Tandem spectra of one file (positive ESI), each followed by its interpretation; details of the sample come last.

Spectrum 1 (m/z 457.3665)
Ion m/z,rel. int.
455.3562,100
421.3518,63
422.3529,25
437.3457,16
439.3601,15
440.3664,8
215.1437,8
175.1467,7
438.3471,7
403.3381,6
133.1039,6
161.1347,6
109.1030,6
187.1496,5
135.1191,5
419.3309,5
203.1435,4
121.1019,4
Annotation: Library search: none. Formula candidates: C30H49O3+ (score 0.57, explains 90%). If C30H49O3+: main product ions: 439.3601 C30H47O2+, 421.3518 C30H45O+, 403.3381 C30H43+, 215.1437 C15H19O+, 203.1435 C14H19O+, 187.1496 C14H19+, 175.1467 C13H19+, 161.1347 C12H17+, 121.1019 C9H13+, 109.1030 C8H13+. Observed at 485 s.

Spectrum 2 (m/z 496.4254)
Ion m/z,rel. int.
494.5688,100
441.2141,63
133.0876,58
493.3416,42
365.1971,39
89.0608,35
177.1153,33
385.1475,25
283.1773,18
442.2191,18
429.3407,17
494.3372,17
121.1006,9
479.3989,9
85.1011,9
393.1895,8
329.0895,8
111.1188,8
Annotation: Best ion formula, uncertain: C26H58NO7+. This scan alone may not settle the call. Some main peaks are unassigned, so the spectrum may be mixed. Observed at 487 s.

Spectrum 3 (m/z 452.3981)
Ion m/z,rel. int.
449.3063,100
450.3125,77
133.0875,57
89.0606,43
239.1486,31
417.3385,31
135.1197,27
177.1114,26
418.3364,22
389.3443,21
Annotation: Composition C24H54NO6+; not identified further. This scan alone may not settle the call. Some main peaks are unassigned, so the spectrum may be mixed. Observed at 489 s.

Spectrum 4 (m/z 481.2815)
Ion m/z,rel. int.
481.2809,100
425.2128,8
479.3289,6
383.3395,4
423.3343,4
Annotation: Best ion formula, uncertain: C32H37N2O2+. This scan alone may not settle the call. Observed at 495 s.

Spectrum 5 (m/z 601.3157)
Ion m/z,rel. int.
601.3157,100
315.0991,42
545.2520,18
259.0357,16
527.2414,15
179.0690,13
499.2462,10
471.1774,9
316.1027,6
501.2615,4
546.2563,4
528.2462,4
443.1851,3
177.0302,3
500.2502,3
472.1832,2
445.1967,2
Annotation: Ion C28H51NaO10P+, likely [M+Na]+ of C28H51O10P; structure open. This scan alone may not settle the call. Confidence 0.78. Observed at 496 s.
Annotated peaks: 471.1774 = C20H33NaO9P+ (C8H18O lost) | 527.2414 = C24H41NaO9P+ (C4H10O lost) | 545.2520 = C24H43NaO10P+ (C4H8 lost) | 601.3157 = C28H51NaO10P+ (precursor)

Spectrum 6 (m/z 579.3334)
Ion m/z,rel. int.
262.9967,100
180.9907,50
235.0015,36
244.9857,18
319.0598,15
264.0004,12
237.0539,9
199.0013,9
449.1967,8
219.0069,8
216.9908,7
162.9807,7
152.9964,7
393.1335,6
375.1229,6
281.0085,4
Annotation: Ion C28H52O10P+, likely [M+H]+ of C28H51O10P; structure open. This scan alone may not settle the call. Confidence 0.74. Observed at 496 s.
Candidates for C28H51O10P [M+H]+, with the chance of each: CCCCOC(=O)CC(C(=O)OCCCC)P(=O)(OCCCC)C(CC(=O)OCCCC)C(=O)OCCCC (in silico) 0.13 | not listed 0.87
Annotated peaks: 152.9964 = C3H6O5P+ | 162.9807 = C4H4O5P+ | 180.9907 = C4H6O6P+ | 216.9908 = C7H6O6P+ | 244.9857 = C8H6O7P+ | 393.1335 = C16H26O9P+ (C12H26O lost) | 449.1967 = C20H34O9P+ (C8H18O lost)

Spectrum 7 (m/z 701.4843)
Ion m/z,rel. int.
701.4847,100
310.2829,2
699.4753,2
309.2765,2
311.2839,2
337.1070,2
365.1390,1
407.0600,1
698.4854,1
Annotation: Best ion formula, uncertain: C36H70NaO11+. This scan alone may not settle the call. Observed at 509 s.

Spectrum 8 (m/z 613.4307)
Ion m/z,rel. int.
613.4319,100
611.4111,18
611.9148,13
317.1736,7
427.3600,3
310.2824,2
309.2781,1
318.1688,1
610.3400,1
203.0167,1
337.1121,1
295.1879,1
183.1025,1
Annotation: Best ion formula, uncertain: C32H62NaO9+. Another ion of the same compound would help confirm this. Observed at 512 s.

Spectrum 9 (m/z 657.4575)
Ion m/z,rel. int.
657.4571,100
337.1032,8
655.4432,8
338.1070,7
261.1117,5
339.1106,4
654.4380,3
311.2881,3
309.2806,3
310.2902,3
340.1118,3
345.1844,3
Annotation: Composition C34H66NaO10+; not identified further. Another ion of the same compound would help confirm this. Observed at 513 s.

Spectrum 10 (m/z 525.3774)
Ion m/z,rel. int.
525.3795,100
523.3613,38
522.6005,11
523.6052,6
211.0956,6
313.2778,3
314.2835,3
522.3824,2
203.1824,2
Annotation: Composition C28H54NaO7+; not identified further. This scan alone may not settle the call. Observed at 514 s.

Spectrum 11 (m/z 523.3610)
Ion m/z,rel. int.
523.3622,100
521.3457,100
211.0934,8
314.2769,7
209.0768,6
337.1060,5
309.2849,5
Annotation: Best ion formula, uncertain: C28H52NaO7+. Observed at 516 s.

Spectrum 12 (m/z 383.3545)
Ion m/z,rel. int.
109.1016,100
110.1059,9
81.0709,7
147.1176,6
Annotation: Ion C24H47O3+, likely [M+H]+ of C24H46O3; structure open. Confidence 0.81. Observed at 521 s.
Annotated peaks: 81.0709 = C6H9+ | 109.1016 = C8H13+ | 147.1176 = C11H15+

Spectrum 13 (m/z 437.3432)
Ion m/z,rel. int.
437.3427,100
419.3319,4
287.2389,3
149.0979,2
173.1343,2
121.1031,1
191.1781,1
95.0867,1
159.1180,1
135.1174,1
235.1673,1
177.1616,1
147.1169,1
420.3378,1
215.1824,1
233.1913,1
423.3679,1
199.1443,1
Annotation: Ion C30H45O2+, likely [M+H]+ of C30H44O2; structure open. Class: Prenol lipids. Confidence 0.74. Observed at 535 s.
Candidates for C30H44O2 [M+H]+, with the chance of each: CC1CCC2(C)CCC3(C)C(=CC(=O)C4C5(C)C=CC(=O)C(C)(C)C5CCC43C)C2C1C (in silico) 0.07 | CC1(C)CCC2(C)CCC3(C)C(=CC(=O)C4C5(C)C=CC(=O)C(C)(C)C5CCC43C)C2C1 (in silico) 0.05 | not listed 0.88
Annotated peaks: 95.0867 = C7H11+ | 121.1031 = C9H13+ | 135.1174 = C10H15+ | 147.1169 = C11H15+ | 149.0979 = C10H13O+ | 159.1180 = C12H15+ | 173.1343 = C13H17+ | 191.1781 = C14H23+ | 233.1913 = C16H25O+ | 235.1673 = C15H23O2+ | 287.2389 = C20H31O+ (C10H14O lost) | 419.3319 = C30H43O+ (H2O lost) | 437.3427 = C30H45O2+ (precursor)

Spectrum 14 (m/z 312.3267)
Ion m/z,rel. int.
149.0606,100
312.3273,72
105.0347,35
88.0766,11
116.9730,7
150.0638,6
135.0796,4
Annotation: Composition C20H42NO+; not identified further. This scan alone may not settle the call. Observed at 535 s.

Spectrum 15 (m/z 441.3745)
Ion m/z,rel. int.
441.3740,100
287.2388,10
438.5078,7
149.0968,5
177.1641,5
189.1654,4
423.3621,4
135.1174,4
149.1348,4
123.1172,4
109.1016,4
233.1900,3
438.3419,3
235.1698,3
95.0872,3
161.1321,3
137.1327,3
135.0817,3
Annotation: Composition C30H49O2+; not identified further. This scan alone may not settle the call. Confidence 0.94. Observed at 538 s.
Candidates for C30H48O2 [M+H]+, with the chance of each: 11-oxo-alpha-amyrin, CC1CCC2(C)CCC3(C)C(=CC(=O)C4C5(C)CCC(O)C(C)(C)C5CCC43C)C2C1C 0.12 | not listed 0.88
Annotated peaks: 95.0872 = C7H11+ | 109.1016 = C8H13+ | 123.1172 = C9H15+ | 135.0817 = C9H11O+ | 135.1174 = C10H15+ | 137.1327 = C10H17+ | 149.0968 = C10H13O+ | 161.1321 = C12H17+ | 177.1641 = C13H21+ | 189.1654 = C14H21+ | 233.1900 = C16H25O+ | 235.1698 = C15H23O2+ | 287.2388 = C20H31O+ (C10H18O lost) | 423.3621 = C30H47O+ (H2O lost) | 441.3740 = C30H49O2+ (precursor)

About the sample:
Source: Homo sapiens
MS platform: maXis
Preparation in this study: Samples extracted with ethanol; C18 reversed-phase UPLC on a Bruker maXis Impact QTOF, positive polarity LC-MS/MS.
Clinical group: healthy late preterm infant
Material: oral cavity swab
Method: C18 RP-UPLC maXis Impact positive mode
Keywords: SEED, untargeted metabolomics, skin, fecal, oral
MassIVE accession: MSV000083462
